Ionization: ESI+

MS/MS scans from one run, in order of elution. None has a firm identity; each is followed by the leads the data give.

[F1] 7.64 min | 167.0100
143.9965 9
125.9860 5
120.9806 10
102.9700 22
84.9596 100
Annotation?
Likely calcium adduct ion: CaC3H8N2O2Na+.

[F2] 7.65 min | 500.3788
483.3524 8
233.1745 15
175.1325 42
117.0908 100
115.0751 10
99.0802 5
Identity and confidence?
Likely PPG (8), CC(O)COC(C)COC(C)COC(C)COC(C)COC(C)COC(C)COC(C)CO (C24H50O9, [M+NH4]+). Class: Organooxygen compounds.
Possible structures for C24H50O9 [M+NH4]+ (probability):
  PPG (8), CC(O)COC(C)COC(C)COC(C)COC(C)COC(C)COC(C)COC(C)CO 0.77
  OCCCOCCCOCCCOCCCOCCCOCCCOCCCOCCCO 0.05
  CC(O)COC(C)COC(C)COC(C)COCC(C)OCC(C)OCC(C)OCC(C)O 0.04
  other 0.14
Peak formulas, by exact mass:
  483.3524 C24H51O9+ loss of NH3
  233.1745 C12H25O4+
  175.1325 C9H19O3+
  117.0908 C6H13O2+
  115.0751 C6H11O2+
  99.0802 C6H11O+

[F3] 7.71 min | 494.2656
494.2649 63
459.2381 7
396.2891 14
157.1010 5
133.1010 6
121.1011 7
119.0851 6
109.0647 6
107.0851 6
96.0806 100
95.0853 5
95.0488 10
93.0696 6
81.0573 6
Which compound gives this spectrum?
Mass differences fit H3PO4 to 396.2891. By mass alone: 119.0851 C9H11+, 109.0647 C7H9O+, 107.0851 C8H11+, 96.0806 C6H10N+, 95.0853 C7H11+, 95.0488 C6H7O+, 93.0696 C7H9+. Formula candidates: C28H36N3O5+ 0.11.

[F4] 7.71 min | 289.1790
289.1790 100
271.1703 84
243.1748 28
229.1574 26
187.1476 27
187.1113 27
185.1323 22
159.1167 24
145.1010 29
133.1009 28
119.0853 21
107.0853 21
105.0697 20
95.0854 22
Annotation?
The ion is C18H25O3+.
Peak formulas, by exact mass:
  289.1790 C18H25O3+ (precursor)
  243.1748 C17H23O+ loss of CH2O2
  229.1574 C16H21O+ loss of C2H4O2
  187.1476 C14H19+
  187.1113 C13H15O+
  185.1323 C14H17+
  159.1167 C12H15+
  119.0853 C9H11+
  107.0853 C8H11+
  105.0697 C8H9+
  95.0854 C7H11+

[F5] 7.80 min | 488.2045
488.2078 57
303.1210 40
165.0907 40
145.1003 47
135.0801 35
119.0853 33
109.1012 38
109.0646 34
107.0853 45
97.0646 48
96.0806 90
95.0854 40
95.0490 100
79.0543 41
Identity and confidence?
By mass alone: 135.0801 C9H11O+, 119.0853 C9H11+, 109.1012 C8H13+, 109.0646 C7H9O+, 107.0853 C8H11+, 97.0646 C6H9O+, 96.0806 C6H10N+, 95.0854 C7H11+, 95.0490 C6H7O+, 79.0543 C6H7+. Formula candidates: C29H30NO6+ 0.38; C27H31NNaO6+ 0.19.

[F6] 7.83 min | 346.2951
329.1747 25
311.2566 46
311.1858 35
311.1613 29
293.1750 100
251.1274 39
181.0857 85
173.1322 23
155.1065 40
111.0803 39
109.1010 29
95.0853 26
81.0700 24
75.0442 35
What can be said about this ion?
Tentative composition C19H40NO4+. This spectrum alone may not be enough to confirm it.
Peak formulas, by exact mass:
  311.2566 C19H35O3+ loss of H2O + NH3
  173.1322 C13H17+
  155.1065 C9H15O2+
  111.0803 C7H11O+
  109.1010 C8H13+
  95.0853 C7H11+
  81.0700 C6H9+
  75.0442 C3H7O2+

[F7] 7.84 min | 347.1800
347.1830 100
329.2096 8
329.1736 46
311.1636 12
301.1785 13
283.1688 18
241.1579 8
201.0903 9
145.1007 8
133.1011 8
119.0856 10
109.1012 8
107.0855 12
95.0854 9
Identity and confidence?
By mass alone: 119.0856 C9H11+, 109.1012 C8H13+, 107.0855 C8H11+, 95.0854 C7H11+.

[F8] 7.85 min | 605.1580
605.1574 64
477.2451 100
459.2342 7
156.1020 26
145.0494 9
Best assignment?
By mass alone: 156.1020 C8H14NO2+, 145.0494 C6H9O4+.

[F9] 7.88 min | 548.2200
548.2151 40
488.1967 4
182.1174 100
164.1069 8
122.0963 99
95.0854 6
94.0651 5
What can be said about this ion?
By mass alone: 164.1069 C10H14NO+, 122.0963 C8H12N+, 95.0854 C7H11+, 94.0651 C6H8N+. Formula candidates: C20H38NO16+ 0.34.

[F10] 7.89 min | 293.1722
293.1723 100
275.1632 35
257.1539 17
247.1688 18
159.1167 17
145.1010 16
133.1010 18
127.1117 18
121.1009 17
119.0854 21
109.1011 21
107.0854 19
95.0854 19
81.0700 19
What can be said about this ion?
Tentative composition C15H26NaO4+. This spectrum alone may not be enough to confirm it.
Peak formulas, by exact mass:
  293.1723 C15H26NaO4+ (precursor)
  159.1167 C12H15+
  127.1117 C8H15O+
  119.0854 C9H11+
  109.1011 C8H13+
  107.0854 C8H11+
  95.0854 C7H11+
  81.0700 C6H9+

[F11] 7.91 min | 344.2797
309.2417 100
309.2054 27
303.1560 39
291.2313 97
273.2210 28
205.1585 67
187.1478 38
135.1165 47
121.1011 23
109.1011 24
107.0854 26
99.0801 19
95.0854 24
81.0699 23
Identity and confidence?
Likely formula C19H34O4 ([M+NH4]+, ion C19H38NO4+).
Peak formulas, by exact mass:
  309.2417 C19H33O3+ loss of H2O + NH3
  291.2313 C19H31O2+ loss of 2 H2O + NH3
  273.2210 C19H29O+ loss of H9NO3
  187.1478 C14H19+
  135.1165 C10H15+
  109.1011 C8H13+
  107.0854 C8H11+
  99.0801 C6H11O+
  95.0854 C7H11+
  81.0699 C6H9+

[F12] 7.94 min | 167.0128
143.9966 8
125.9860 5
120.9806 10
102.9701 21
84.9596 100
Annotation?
Reads as inorganic or metal-containing ion.

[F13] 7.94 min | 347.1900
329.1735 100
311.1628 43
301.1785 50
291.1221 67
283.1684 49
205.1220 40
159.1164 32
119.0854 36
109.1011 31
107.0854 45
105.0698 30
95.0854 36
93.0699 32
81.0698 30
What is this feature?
Likely calcium adduct ion: CaC16H34NO2Cl+.

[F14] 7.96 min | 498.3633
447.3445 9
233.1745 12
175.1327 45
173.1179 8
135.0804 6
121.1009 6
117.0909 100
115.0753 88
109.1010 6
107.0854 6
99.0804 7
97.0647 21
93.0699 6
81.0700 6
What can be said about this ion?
Likely formula C24H48O9 ([M+NH4]+, ion C24H52NO9+).
Peak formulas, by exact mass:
  233.1745 C12H25O4+
  175.1327 C9H19O3+
  173.1179 C9H17O3+
  135.0804 C9H11O+
  117.0909 C6H13O2+
  115.0753 C6H11O2+
  109.1010 C8H13+
  107.0854 C8H11+
  99.0804 C6H11O+
  97.0647 C6H9O+
  93.0699 C7H9+
  81.0700 C6H9+

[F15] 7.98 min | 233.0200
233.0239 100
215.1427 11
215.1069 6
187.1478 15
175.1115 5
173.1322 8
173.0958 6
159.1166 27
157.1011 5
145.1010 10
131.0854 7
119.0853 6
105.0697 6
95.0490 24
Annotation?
By mass alone: 95.0490 C6H7O+.

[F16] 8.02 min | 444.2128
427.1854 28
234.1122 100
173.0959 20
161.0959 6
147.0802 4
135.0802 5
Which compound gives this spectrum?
Likely CC(C)(c1ccc(OCC2CNC(=O)O2)cc1)c1ccc(OCC2CNC(=O)O2)cc1 (C23H26N2O6, [M+NH4]+). Class: Benzene and substituted derivatives.
Possible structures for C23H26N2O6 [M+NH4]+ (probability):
  CC(C)(c1ccc(OCC2CNC(=O)O2)cc1)c1ccc(OCC2CNC(=O)O2)cc1 0.73
  other 0.27
Peak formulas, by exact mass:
  427.1854 C23H27N2O6+ loss of NH3
  234.1122 C13H16NO3+
  173.0959 C12H13O+
  161.0959 C11H13O+
  147.0802 C10H11O+
  135.0802 C9H11O+

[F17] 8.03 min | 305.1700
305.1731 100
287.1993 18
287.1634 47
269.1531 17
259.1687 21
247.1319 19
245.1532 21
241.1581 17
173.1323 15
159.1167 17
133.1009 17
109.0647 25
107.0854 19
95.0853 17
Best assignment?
Likely calcium adduct ion: CaC13H31NO2S+.

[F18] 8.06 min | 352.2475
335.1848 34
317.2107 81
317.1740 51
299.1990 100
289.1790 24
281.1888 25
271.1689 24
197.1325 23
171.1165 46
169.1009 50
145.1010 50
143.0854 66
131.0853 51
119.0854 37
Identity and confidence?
Mass differences fit H2O + NH3 to 317.2107. Formula candidates: C20H34NO4+ 0.50. Assuming C20H34NO4+: fragments: 317.2107 C20H29O3+, 299.1990 C20H27O2+, 289.1790 C18H25O3+, 281.1888 C20H25O+, 271.1689 C18H23O2+, 171.1165 C13H15+, 169.1009 C13H13+, 143.0854 C11H11+, 131.0853 C10H11+, 119.0854 C9H11+. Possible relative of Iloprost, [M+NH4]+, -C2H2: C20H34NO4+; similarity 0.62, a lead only.

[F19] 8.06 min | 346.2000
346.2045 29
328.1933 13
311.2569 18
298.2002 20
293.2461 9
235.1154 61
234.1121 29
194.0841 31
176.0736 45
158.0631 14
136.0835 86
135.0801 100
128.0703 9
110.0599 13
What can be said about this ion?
By mass alone: 135.0801 C9H11O+, 128.0703 C6H10NO2+, 110.0599 C6H8NO+.

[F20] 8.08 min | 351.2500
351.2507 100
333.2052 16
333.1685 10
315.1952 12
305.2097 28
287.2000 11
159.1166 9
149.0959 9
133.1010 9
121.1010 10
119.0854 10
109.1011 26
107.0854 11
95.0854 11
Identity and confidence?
By mass alone: 149.0959 C10H13O+, 119.0854 C9H11+, 109.1011 C8H13+, 107.0854 C8H11+, 95.0854 C7H11+.

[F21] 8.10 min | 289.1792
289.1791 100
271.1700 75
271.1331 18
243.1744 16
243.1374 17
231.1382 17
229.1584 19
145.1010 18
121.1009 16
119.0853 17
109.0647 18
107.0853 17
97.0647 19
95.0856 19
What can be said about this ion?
The ion is C18H25O3+.
Peak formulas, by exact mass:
  289.1791 C18H25O3+ (precursor)
  243.1744 C17H23O+ loss of CH2O2
  243.1374 C16H19O2+ loss of C2H6O
  231.1382 C15H19O2+ loss of C3H6O
  229.1584 C16H21O+ loss of C2H4O2
  119.0853 C9H11+
  109.0647 C7H9O+
  107.0853 C8H11+
  97.0647 C6H9O+
  95.0856 C7H11+

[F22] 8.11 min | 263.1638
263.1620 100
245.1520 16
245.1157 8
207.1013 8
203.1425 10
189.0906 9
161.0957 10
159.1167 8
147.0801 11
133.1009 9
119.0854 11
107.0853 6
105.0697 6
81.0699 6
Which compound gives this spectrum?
Mass differences fit H2O to 245.1520, C4H8 to 207.1013, C2H4O2 to 203.1425. By mass alone: 159.1167 C12H15+, 119.0854 C9H11+, 107.0853 C8H11+, 105.0697 C8H9+, 81.0699 C6H9+.

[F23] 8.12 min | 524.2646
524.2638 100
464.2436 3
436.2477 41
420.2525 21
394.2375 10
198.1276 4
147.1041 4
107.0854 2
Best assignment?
Formula candidates: C30H38NO7+ 0.72. Assuming C30H38NO7+: main product ions: 464.2436 C28H34NO5+, 436.2477 C27H34NO4+, 420.2525 C27H34NO3+, 394.2375 C25H32NO3+, 198.1276 C14H16N+, 107.0854 C8H11+.

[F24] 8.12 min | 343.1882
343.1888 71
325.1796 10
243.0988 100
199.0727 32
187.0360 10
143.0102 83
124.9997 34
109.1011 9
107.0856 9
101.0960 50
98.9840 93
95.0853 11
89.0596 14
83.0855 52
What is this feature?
[M+H]+ of C14H31O7P; best candidate, uncertain: bis(2-butoxyethyl) 2-hydroxyethyl phosphate, CCCCOCCOP(=O)(OCCO)OCCOCCCC. Class: Organic phosphoric acids and derivatives.
Possible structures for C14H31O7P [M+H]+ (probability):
  bis(2-butoxyethyl) 2-hydroxyethyl phosphate, CCCCOCCOP(=O)(OCCO)OCCOCCCC 0.61
  CCCCOCCOCCOP(=O)(O)OCCOCCCC (in silico) 0.05
  other 0.34
Peak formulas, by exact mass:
  343.1888 C14H32O7P+ (precursor)
  243.0988 C8H20O6P+
  199.0727 C6H16O5P+
  187.0360 C4H12O6P+
  143.0102 C2H8O5P+
  124.9997 C2H6O4P+
  109.1011 C8H13+
  107.0856 C8H11+
  101.0960 C6H13O+
  98.9840 H4O4P+
  95.0853 C7H11+
  89.0596 C4H9O2+
  83.0855 C6H11+

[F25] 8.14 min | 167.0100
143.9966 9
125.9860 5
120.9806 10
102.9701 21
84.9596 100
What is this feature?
Likely calcium adduct ion: CaC3H8N2O2Na+.

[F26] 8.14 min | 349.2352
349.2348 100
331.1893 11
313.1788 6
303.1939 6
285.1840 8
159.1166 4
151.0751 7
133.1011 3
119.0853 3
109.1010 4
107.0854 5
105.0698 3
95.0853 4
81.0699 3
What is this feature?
The ion is C21H33O4+.
Possible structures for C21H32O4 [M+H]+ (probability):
  Alfadolone, CC12CC(=O)C3C(CCC4CC(O)CCC43C)C1CCC2C(=O)CO 0.14
  other 0.86
Peak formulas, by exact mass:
  349.2348 C21H33O4+ (precursor)
  303.1939 C19H27O3+ loss of C2H6O
  285.1840 C19H25O2+ loss of C2H8O2
  159.1166 C12H15+
  151.0751 C9H11O2+
  119.0853 C9H11+
  109.1010 C8H13+
  107.0854 C8H11+
  105.0698 C8H9+
  95.0853 C7H11+
  81.0699 C6H9+

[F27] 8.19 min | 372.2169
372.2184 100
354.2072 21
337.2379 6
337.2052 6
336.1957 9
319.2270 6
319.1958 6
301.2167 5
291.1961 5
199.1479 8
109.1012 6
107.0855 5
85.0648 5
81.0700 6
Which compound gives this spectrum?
The ion is C22H30NO4+.
Peak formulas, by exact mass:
  372.2184 C22H30NO4+ (precursor)
  336.1957 C22H26NO2+ loss of 2 H2O
  301.2167 C20H29O2+ loss of C2HNO2
  291.1961 C18H27O3+ loss of C4H3NO
  199.1479 C15H19+
  109.1012 C8H13+
  107.0855 C8H11+
  85.0648 C5H9O+
  81.0700 C6H9+

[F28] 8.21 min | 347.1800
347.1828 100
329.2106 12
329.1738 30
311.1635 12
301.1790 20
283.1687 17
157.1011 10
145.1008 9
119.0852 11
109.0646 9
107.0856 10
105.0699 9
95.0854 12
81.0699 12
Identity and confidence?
By mass alone: 157.1011 C12H13+, 119.0852 C9H11+, 109.0646 C7H9O+, 107.0856 C8H11+, 105.0699 C8H9+, 95.0854 C7H11+, 81.0699 C6H9+.

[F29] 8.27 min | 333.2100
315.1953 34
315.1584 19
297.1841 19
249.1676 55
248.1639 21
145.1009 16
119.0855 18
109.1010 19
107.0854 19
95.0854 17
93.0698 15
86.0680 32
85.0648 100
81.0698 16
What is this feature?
By mass alone: 119.0855 C9H11+, 109.1010 C8H13+, 107.0854 C8H11+, 95.0854 C7H11+, 93.0698 C7H9+, 85.0648 C5H9O+, 81.0698 C6H9+.
